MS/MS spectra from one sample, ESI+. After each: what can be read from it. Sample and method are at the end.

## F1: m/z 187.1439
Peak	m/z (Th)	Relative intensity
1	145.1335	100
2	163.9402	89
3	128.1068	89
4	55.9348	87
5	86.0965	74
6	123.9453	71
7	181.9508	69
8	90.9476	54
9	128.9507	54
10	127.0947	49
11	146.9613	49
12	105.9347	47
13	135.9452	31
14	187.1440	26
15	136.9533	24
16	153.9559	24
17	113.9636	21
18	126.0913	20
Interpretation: The ion is C9H19N2O2+. A better scan would help confirm this. Much of the strong signal is not assigned to this ion. It comes off at 41 s.

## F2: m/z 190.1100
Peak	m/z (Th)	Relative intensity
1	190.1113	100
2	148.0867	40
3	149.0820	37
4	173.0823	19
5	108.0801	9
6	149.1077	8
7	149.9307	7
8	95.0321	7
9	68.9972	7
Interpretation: Small ions: 173.0823 C9H9N4+, 149.1077 C9H13N2+, 149.0820 C7H9N4+, 148.0867 C8H10N3+. Formula: undetermined. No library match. It comes off at 563 s.

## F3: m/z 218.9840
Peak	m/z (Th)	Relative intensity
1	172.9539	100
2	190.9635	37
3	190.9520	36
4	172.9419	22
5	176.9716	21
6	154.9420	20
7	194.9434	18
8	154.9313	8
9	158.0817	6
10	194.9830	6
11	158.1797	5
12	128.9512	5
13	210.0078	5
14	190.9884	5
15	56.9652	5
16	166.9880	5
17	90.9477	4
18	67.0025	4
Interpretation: Likely inorganic or metal-containing ion. It comes off at 49 s.

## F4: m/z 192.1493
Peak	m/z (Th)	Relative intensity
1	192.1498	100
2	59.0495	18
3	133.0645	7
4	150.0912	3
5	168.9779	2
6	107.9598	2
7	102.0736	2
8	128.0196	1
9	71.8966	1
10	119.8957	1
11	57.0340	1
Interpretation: Formula: undetermined. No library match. It comes off at 119 s.

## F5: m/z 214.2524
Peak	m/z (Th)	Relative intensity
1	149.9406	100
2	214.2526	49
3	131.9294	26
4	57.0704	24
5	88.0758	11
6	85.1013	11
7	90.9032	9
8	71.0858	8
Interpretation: Best ion formula, uncertain: C14H32N+. Much of the strong signal is not assigned to this ion. It comes off at 338 s.

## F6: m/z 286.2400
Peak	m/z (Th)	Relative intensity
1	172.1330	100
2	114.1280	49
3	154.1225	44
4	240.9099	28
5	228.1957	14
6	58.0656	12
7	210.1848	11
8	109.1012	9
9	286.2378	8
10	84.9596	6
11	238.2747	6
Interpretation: Small ions: 58.0656 C3H8N+. Formula: undetermined. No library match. It comes off at 235 s.

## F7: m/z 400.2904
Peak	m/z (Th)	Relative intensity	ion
1	89.0597	100	C4H9O2+
2	133.0859	48	C6H13O3+
3	59.0495	27	C3H7O+
4	103.0753	18	C5H11O2+
5	177.1118	15	C8H17O4+
6	80.0546	15
7	73.0286	14	C3H5O2+
8	147.1014	9	C7H15O3+
9	87.0440	9	C4H7O2+
10	102.0675	8
11	199.1253	7
12	155.0992	7
13	124.0807	5
14	164.1041	3
15	101.0598	3
Interpretation: Best ion formula, uncertain: C18H42NO8+. It comes off at 197 s.

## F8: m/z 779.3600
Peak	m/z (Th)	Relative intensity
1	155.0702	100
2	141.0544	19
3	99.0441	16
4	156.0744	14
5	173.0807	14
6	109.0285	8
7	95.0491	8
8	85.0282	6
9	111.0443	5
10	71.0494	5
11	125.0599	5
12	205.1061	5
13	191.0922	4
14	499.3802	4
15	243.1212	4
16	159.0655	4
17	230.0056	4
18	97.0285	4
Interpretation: Small ions: 155.0702 C8H11O3+, 141.0544 C7H9O3+, 111.0443 C6H7O2+, 109.0285 C6H5O2+, 99.0441 C5H7O2+, 95.0491 C6H7O+, 85.0282 C4H5O2+, 71.0494 C4H7O+. Formula: undetermined. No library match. It comes off at 315 s.

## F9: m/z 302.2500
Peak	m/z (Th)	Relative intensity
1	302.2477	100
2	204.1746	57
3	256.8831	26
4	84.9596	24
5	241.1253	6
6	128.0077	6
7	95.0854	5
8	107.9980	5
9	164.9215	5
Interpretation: Best ion formula, uncertain: C20H32NO+. It comes off at 283 s.

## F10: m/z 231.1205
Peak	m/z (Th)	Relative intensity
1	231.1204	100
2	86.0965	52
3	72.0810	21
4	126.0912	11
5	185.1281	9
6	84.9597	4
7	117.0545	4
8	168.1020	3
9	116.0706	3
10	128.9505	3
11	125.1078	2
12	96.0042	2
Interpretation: Small ions: 126.0912 C7H12NO+, 86.0965 C5H12N+, 72.0810 C4H10N+. Commonly read as 86.0965 (leucine or isoleucine immonium), though other structures fit. Formula: undetermined. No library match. It comes off at 44 s.

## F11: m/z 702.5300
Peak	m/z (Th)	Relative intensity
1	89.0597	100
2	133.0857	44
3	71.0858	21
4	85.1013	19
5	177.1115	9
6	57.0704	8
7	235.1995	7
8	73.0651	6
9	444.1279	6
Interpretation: Small ions: 133.0857 C6H13O3+, 89.0597 C4H9O2+, 85.1013 C6H13+, 73.0651 C4H9O+, 71.0858 C5H11+, 57.0704 C4H9+. Commonly read as 133.0857 (polyethylene glycol unit), 89.0597 (polyethylene glycol unit), though other structures fit. Formula: undetermined. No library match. It comes off at 433 s.

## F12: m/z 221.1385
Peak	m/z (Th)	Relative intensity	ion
1	87.0442	100	C4H7O2+
2	101.0598	93	C5H9O2+
3	90.9768	25
4	59.0495	7	C3H7O+
Interpretation: Best ion formula, uncertain: C10H21O5+. It comes off at 154 s.
Chance of each structure for C10H20O5 [M+H]+: methyl 4-[2-(2-methoxyethoxy)ethoxy]butanoate, COCCOCCOCCCC(=O)OC (0.11); 2-[2-(2-ethoxyethoxy)ethoxy]ethyl acetate, CCOCCOCCOCCOC(C)=O (0.05); other (0.84)

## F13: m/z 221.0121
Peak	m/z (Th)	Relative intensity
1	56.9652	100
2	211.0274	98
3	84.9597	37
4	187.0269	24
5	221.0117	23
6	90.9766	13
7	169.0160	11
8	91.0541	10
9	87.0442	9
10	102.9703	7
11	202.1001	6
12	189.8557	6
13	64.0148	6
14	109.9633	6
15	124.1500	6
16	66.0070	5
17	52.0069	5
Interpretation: Probably not a sample metabolite as such: calcium adduct ion, CaC9H9O4+. It comes off at 170 s.

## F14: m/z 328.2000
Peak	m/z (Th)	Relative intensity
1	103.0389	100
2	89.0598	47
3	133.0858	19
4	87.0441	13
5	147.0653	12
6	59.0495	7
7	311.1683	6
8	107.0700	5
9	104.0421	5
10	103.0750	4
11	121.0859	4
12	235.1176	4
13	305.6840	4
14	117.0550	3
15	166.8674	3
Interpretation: Small ions: 133.0858 C6H13O3+, 107.0700 C4H11O3+, 103.0389 C4H7O3+, 89.0598 C4H9O2+, 87.0441 C4H7O2+, 59.0495 C3H7O+. Commonly read as 133.0858 (polyethylene glycol unit), 89.0598 (polyethylene glycol unit), though other structures fit. Formula: undetermined. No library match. It comes off at 136 s.

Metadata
Sample origin: Homo sapiens
Instrument: Q Exactive
Time: 16:00 h
Extract: 80% methanol
Material: saliva
Project: SEED - Saliva Dataset
